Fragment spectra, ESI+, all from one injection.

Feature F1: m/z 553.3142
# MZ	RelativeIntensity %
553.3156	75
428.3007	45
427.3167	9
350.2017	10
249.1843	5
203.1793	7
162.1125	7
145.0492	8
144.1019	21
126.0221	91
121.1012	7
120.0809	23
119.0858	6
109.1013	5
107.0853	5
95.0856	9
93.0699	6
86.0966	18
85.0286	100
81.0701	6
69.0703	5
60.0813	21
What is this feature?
Tentative composition C25H49N2O9S+. Elutes at 3.8 min.
Chance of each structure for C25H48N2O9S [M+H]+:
C[N+](C)(C)CC(CC(=O)[O-])OC(=O)CC(O)CCCCCCCCCCCCC(=O)NCCS(=O)(=O)O (in silico): 0.12
not listed: 0.88
Peaks:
553.3156: precursor
428.3007: C23H42NO6+
427.3167: C23H43N2O5+
350.2017: C16H32NO5S+
249.1843: C16H25O2+
203.1793: C15H23+
162.1125: C7H16NO3+
145.0492: C6H9O4+
144.1019: C7H14NO2+
126.0221: C2H8NO3S+
121.1012: C9H13+
120.0809: C8H10N+
119.0858: C9H11+
109.1013: C8H13+
107.0853: C8H11+
95.0856: C7H11+
93.0699: C7H9+
86.0966: C5H12N+
85.0286: C4H5O2+
81.0701: C6H9+
69.0703: C5H9+
60.0813: C3H10N+

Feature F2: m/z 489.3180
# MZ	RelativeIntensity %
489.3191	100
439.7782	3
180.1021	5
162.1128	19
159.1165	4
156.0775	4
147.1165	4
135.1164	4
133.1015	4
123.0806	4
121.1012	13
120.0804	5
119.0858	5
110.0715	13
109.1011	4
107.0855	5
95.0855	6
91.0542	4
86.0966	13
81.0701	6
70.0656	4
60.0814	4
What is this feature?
By mass alone: 162.1128 C7H16NO3+, 159.1165 C12H15+, 147.1165 C11H15+, 135.1164 C10H15+, 133.1015 C10H13+, 121.1012 C9H13+, 120.0804 C8H10N+, 119.0858 C9H11+, 109.1011 C8H13+, 107.0855 C8H11+, 95.0855 C7H11+, 91.0542 C7H7+, 86.0966 C5H12N+, 81.0701 C6H9+, 70.0656 C4H8N+, 60.0814 C3H10N+. Commonly read as 120.0804 (phenylalanine immonium), 91.0542 (benzyl or tropylium), 86.0966 (leucine or isoleucine immonium), though other structures fit. Ranked ion formulas (unconfirmed): C24H45N2O8+, score 0.23. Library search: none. Elutes at 3.9 min.

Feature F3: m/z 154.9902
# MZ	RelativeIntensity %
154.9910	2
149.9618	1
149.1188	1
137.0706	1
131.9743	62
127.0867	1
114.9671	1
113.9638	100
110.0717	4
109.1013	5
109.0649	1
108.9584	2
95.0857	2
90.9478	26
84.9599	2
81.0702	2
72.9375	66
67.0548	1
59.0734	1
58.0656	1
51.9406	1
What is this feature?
Likely inorganic or metal-containing ion. Elutes at 3.9 min.

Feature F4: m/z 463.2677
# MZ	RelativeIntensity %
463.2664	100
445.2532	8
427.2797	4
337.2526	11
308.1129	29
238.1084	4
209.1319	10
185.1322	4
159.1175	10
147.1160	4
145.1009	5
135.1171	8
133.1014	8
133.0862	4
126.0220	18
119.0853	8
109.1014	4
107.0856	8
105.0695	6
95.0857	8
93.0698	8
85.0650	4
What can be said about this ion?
By mass alone: 159.1175 C12H15+, 145.1009 C11H13+, 135.1171 C10H15+, 133.1014 C10H13+, 133.0862 C6H13O3+, 119.0853 C9H11+, 109.1014 C8H13+, 107.0856 C8H11+, 105.0695 C8H9+, 95.0857 C7H11+, 93.0698 C7H9+, 85.0650 C5H9O+. No formula scored well. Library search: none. Elutes at 3.9 min.

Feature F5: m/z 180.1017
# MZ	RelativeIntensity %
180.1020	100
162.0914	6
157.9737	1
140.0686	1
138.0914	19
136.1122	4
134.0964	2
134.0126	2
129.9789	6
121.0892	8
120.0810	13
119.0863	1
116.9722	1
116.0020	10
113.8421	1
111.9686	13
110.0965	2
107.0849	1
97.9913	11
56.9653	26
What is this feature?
Ion formula C10H14NO2+; adduct and structure open. Elutes at 3.7 min.

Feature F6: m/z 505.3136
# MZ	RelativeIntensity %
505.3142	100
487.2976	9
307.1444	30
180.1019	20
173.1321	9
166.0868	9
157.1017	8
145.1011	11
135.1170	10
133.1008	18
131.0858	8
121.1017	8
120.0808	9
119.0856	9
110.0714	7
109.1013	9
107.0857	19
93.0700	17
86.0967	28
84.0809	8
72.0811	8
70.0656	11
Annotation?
By mass alone: 173.1321 C13H17+, 157.1017 C12H13+, 145.1011 C11H13+, 135.1170 C10H15+, 133.1008 C10H13+, 131.0858 C10H11+, 121.1017 C9H13+, 120.0808 C8H10N+, 119.0856 C9H11+, 109.1013 C8H13+, 107.0857 C8H11+, 93.0700 C7H9+, 86.0967 C5H12N+, 84.0809 C5H10N+, 72.0811 C4H10N+, 70.0656 C4H8N+. Commonly read as 120.0808 (phenylalanine immonium), 86.0967 (leucine or isoleucine immonium), 84.0809 (lysine or pipecolate immonium), though other structures fit. No formula scored well. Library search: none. Elutes at 3.9 min.

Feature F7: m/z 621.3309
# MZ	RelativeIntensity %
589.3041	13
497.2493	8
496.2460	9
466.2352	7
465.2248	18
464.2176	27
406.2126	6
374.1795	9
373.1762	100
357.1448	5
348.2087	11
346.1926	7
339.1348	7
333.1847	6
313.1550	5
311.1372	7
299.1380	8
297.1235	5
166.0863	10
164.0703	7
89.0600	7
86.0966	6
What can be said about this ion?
Tentative composition C34H45N4O7+. Elutes at 3.8 min.
Peaks:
589.3041: C33H41N4O6+ loss of CH4O
466.2352: C26H32N3O5+
465.2248: C26H31N3O5+•
464.2176: C26H30N3O5+
406.2126: C24H28N3O3+
373.1762: C20H25N2O5+
357.1448: C19H21N2O5+
346.1926: C22H24N3O+
339.1348: C19H19N2O4+
333.1847: C23H25O2+
313.1550: C18H21N2O3+
299.1380: C17H19N2O3+
297.1235: C17H17N2O3+
166.0863: C9H12NO2+
164.0703: C9H10NO2+
86.0966: C5H12N+

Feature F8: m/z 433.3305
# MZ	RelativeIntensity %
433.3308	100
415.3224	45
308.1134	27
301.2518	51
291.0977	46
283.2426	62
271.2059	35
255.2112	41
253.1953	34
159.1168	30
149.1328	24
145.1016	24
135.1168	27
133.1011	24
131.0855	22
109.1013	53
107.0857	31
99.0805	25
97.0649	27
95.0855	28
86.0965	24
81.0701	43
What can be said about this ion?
By mass alone: 159.1168 C12H15+, 149.1328 C11H17+, 145.1016 C11H13+, 135.1168 C10H15+, 133.1011 C10H13+, 131.0855 C10H11+, 109.1013 C8H13+, 107.0857 C8H11+, 97.0649 C6H9O+, 95.0855 C7H11+, 86.0965 C5H12N+, 81.0701 C6H9+. Commonly read as 86.0965 (leucine or isoleucine immonium), though other structures fit. No formula scored well. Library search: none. Elutes at 3.8 min.

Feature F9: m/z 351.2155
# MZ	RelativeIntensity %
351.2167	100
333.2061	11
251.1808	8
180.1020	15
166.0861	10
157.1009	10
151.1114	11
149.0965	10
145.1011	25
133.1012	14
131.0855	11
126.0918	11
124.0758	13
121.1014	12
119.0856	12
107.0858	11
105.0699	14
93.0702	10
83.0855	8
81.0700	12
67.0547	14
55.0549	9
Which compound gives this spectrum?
Likely formula C20H30O5 ([M+H]+, ion C20H31O5+). Elutes at 3.9 min.
Chance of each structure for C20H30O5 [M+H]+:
CC1C2=CC(=O)OC2(O)CC2C1C(O)CC1C(C)(CO)CCCC21C: 0.06
C=C1CCC(O)C2(C)CCC(C(=C)C(=O)O2)C(O)CC2(C)CCC1O2: 0.04
CC1=CC2OC(=O)C(C)=C2CCC(C)(O)C2CCC(C)(O2)C(O)CC1: 0.04
not listed: 0.86
Peaks:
351.2167: precursor
333.2061: C20H29O4+ loss of H2O
251.1808: C19H23+
157.1009: C12H13+
151.1114: C10H15O+
149.0965: C10H13O+
145.1011: C11H13+
133.1012: C10H13+
131.0855: C10H11+
121.1014: C9H13+
119.0856: C9H11+
107.0858: C8H11+
105.0699: C8H9+
93.0702: C7H9+
83.0855: C6H11+
81.0700: C6H9+
67.0547: C5H7+
55.0549: C4H7+

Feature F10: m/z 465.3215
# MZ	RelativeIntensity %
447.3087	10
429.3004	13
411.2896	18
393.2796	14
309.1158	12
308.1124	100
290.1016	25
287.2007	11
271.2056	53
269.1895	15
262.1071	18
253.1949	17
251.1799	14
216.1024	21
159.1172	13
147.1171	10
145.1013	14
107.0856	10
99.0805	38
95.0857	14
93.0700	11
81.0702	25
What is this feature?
Tentative composition C27H45O6+. Elutes at 3.9 min.
Peaks:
447.3087: C27H43O5+ loss of H2O
429.3004: C27H41O4+ loss of 2 H2O
411.2896: C27H39O3+ loss of 3 H2O
393.2796: C27H37O2+ loss of H8O4
287.2007: C19H27O2+
271.2056: C19H27O+
253.1949: C19H25+
251.1799: C19H23+
159.1172: C12H15+
147.1171: C11H15+
145.1013: C11H13+
107.0856: C8H11+
99.0805: C6H11O+
95.0857: C7H11+
93.0700: C7H9+
81.0702: C6H9+

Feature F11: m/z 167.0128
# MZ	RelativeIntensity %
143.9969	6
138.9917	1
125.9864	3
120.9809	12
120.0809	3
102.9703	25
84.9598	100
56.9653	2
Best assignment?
Likely inorganic or metal-containing ion. Elutes at 3.8 min.

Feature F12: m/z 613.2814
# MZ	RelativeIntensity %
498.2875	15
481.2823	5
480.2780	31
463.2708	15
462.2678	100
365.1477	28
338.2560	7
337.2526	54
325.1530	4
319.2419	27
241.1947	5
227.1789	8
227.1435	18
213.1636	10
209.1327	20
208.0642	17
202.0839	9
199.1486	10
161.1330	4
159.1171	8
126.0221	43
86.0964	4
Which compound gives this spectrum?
[M+NH4]+ of C26H45NO10S2; a weak lead is 3-Sulfocholyltaurine, CC(CCC(=O)NCCS(=O)(=O)O)C1CCC2C3C(O)CC4CC(OS(=O)(=O)O)CCC4(C)C3CC(O)C12C or something close to it. Class: Steroids and steroid derivatives. Elutes at 3.9 min.
Chance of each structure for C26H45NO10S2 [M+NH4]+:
3-Sulfocholyltaurine, CC(CCC(=O)NCCS(=O)(=O)O)C1CCC2C3C(O)CC4CC(OS(=O)(=O)O)CCC4(C)C3CC(O)C12C: 0.28
CC(CCC(=O)NCCS(=O)(=O)O)C1CCC2C3C(OS(=O)(=O)O)CC4CC(O)CCC4(C)C3CC(O)C12C: 0.14
CC(CCC(=O)NCCS(=O)(=O)O)C1CCC2C3C(O)CC4CC(O)CCC4(C)C3CC(OS(=O)(=O)O)C12C (in silico): 0.03
not listed: 0.55
Peaks:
462.2678: C22H40NO9+
241.1947: C18H25+
227.1789: C17H23+
227.1435: C16H19O+
213.1636: C16H21+
208.0642: C7H14NO4S+
199.1486: C15H19+
161.1330: C12H17+
159.1171: C12H15+
126.0221: C2H8NO3S+
86.0964: C5H12N+

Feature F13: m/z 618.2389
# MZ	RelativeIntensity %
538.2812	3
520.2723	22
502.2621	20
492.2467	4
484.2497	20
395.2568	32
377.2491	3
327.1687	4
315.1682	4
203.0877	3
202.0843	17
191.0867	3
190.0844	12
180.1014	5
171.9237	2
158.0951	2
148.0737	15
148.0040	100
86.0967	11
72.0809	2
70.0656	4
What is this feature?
[M+Na]+ of C26H45NO10S2; a weak lead is 3-Sulfocholyltaurine, CC(CCC(=O)NCCS(=O)(=O)O)C1CCC2C3C(O)CC4CC(OS(=O)(=O)O)CCC4(C)C3CC(O)C12C or something close to it. Class: Steroids and steroid derivatives. Elutes at 3.9 min.
Chance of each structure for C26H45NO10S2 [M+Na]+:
3-Sulfocholyltaurine, CC(CCC(=O)NCCS(=O)(=O)O)C1CCC2C3C(O)CC4CC(OS(=O)(=O)O)CCC4(C)C3CC(O)C12C: 0.13
CC(CCC(=O)NCCS(=O)(=O)O)C1CCC2C3C(OS(=O)(=O)O)CC4CC(O)CCC4(C)C3CC(O)C12C: 0.09
CC(CCC(=O)NCCS(=O)(=O)O)C1CCC2C3C(OS(=O)(=O)O)C(O)C4CC(O)CCC4(C)C3CCC12C: 0.07
not listed: 0.71
Peaks:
520.2723: C26H43NNaO6S+ loss of H2O4S
492.2467: C23H42NO6S2+
202.0843: C10H13NNaO2+
190.0844: C9H13NNaO2+
180.1014: C10H14NO2+
148.0737: C7H11NNaO+
86.0967: C5H12N+
70.0656: C4H8N+

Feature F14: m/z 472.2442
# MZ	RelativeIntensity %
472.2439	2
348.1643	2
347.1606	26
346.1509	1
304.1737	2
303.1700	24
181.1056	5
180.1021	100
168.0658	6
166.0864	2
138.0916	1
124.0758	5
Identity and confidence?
Tentative composition C25H34N3O6+. Another ion of the same compound would help confirm this. Elutes at 3.8 min.
Peaks:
472.2439: precursor
347.1606: C18H23N2O5+
303.1700: C17H23N2O3+
180.1021: C10H14NO2+
168.0658: C8H10NO3+
124.0758: C7H10NO+

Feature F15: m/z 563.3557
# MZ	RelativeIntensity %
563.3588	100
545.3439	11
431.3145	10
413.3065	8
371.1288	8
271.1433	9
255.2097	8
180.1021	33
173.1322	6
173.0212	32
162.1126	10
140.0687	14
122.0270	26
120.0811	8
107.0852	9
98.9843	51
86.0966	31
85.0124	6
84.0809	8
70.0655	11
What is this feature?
Mass differences fit H2O to 545.3439, C5H8O4 to 431.3145. By mass alone: 173.1322 C13H17+, 120.0811 C8H10N+, 107.0852 C8H11+, 86.0966 C5H12N+, 84.0809 C5H10N+, 70.0655 C4H8N+. Commonly read as 120.0811 (phenylalanine immonium), 86.0966 (leucine or isoleucine immonium), 84.0809 (lysine or pipecolate immonium), though other structures fit. No formula scored well. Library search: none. Elutes at 3.9 min.

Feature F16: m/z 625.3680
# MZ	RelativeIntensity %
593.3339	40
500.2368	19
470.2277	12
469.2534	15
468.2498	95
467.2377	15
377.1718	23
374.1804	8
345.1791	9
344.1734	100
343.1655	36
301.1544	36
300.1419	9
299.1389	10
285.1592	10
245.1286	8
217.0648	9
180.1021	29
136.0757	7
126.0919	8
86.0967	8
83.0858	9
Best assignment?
By mass alone: 126.0919 C7H12NO+, 86.0967 C5H12N+, 83.0858 C6H11+. No formula scored well. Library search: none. Elutes at 3.8 min.

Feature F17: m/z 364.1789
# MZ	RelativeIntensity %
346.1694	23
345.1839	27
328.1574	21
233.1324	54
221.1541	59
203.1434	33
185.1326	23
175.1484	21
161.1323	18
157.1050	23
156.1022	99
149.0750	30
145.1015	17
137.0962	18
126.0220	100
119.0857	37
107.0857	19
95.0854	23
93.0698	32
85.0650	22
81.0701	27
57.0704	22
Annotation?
Tentatively the lipid FA 14:2;O2 amide of taurine (C16H29NO6S, [M+H]+). Elutes at 3.9 min.
Peaks:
346.1694: C16H28NO5S+ loss of H2O
328.1574: C16H26NO4S+ loss of 2 H2O
221.1541: C14H21O2+
203.1434: C14H19O+
185.1326: C14H17+
175.1484: C13H19+
161.1323: C12H17+
156.1022: C8H14NO2+
145.1015: C11H13+
137.0962: C9H13O+
126.0220: C2H8NO3S+
119.0857: C9H11+
107.0857: C8H11+
95.0854: C7H11+
93.0698: C7H9+
85.0650: C5H9O+
81.0701: C6H9+
57.0704: C4H9+

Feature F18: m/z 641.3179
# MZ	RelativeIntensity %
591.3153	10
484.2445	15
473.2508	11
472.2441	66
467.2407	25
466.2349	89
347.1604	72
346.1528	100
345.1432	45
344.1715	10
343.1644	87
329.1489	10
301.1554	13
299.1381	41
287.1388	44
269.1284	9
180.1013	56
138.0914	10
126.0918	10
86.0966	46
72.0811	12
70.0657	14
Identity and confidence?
By mass alone: 126.0918 C7H12NO+, 86.0966 C5H12N+, 72.0811 C4H10N+, 70.0657 C4H8N+. Commonly read as 86.0966 (leucine or isoleucine immonium), though other structures fit. No formula scored well. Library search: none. Elutes at 3.8 min.

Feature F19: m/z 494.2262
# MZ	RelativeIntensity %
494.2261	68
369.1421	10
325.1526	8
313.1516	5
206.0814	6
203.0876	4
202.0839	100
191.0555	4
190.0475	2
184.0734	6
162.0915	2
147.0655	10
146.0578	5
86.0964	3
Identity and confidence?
Tentative composition C25H33N3NaO6+. Another ion of the same compound would help confirm this. Elutes at 3.8 min.
Peaks:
494.2261: precursor
369.1421: C18H22N2NaO5+
325.1526: C17H22N2NaO3+
313.1516: C16H22N2NaO3+
206.0814: C11H12NO3+
202.0839: C10H13NNaO2+
184.0734: C10H11NNaO+
147.0655: C6H11O4+
146.0578: C7H9NNaO+

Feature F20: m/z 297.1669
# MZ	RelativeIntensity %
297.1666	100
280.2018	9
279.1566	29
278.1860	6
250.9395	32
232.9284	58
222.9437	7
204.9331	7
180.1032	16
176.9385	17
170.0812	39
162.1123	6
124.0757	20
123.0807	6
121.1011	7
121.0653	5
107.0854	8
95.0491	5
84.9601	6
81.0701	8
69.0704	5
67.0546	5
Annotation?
Tentative composition C14H26NaO5+. This scan alone may not settle the call. Much of the strong signal is not assigned to this ion. Elutes at 3.7 min.

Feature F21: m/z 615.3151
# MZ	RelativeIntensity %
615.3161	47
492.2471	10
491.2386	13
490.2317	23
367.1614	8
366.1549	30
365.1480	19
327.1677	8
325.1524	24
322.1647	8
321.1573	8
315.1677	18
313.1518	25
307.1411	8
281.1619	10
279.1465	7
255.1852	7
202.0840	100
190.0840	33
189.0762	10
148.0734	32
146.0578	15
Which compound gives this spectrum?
[M+Na]+ of C33H44N4O6; best candidate, uncertain: Urobilinogen, CCC1=C(C)C(Cc2[nH]c(Cc3[nH]c(CC4NC(=O)C(C)=C4CC)c(C)c3CCC(=O)O)c(CCC(=O)O)c2C)NC1=O. Elutes at 3.8 min.
Chance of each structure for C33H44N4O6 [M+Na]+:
Urobilinogen, CCC1=C(C)C(Cc2[nH]c(Cc3[nH]c(CC4NC(=O)C(C)=C4CC)c(C)c3CCC(=O)O)c(CCC(=O)O)c2C)NC1=O: 0.64
CCC1=C(C)C(Cc2[nH]c(Cc3[nH]c(CC4NC(=O)C(CC)=C4C)c(C)c3CCC(=O)O)c(CCC(=O)O)c2C)NC1=O: 0.04
not listed: 0.32
Peaks:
615.3161: precursor
492.2471: C26H35N3NaO5+
491.2386: C28H36NaO6+
322.1647: C17H24NO5+
255.1852: C17H23N2+
202.0840: C10H13NNaO2+
190.0840: C9H13NNaO2+
189.0762: C8H13O5+
148.0734: C7H11NNaO+
146.0578: C7H9NNaO+

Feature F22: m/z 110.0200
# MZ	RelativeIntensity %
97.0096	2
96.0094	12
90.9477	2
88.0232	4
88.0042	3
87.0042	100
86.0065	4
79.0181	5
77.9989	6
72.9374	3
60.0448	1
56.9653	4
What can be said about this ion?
Probably not a sample metabolite as such: magnesium adduct ion, MgC2H4N3O+. This scan alone may not settle the call. Elutes at 3.8 min.
